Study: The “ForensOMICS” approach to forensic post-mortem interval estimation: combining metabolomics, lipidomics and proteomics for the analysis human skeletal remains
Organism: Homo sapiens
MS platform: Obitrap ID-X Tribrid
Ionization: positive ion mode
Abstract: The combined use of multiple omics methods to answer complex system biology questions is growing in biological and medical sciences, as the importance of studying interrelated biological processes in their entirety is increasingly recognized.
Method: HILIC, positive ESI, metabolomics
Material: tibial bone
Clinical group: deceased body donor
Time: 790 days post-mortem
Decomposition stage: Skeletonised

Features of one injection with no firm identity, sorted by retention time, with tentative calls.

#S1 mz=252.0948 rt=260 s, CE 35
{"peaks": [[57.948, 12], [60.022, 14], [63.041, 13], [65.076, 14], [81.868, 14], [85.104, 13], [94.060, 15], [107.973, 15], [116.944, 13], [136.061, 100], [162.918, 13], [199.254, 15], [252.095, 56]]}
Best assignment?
Best ion formula, uncertain: C9H15N3NaO4+. Another ion of the same compound would help confirm this.

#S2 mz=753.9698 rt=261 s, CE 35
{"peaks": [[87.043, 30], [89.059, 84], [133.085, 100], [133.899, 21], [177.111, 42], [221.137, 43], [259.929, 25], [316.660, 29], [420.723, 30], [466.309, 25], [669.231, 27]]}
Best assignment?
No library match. No formula scored well. The spectrum may be mixed.

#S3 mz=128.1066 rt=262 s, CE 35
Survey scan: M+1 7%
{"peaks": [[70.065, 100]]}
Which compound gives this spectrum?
Ion C7H14NO+, likely [M+H]+ of C7H13NO; structure open.
Assigned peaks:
70.065 C4H8N+
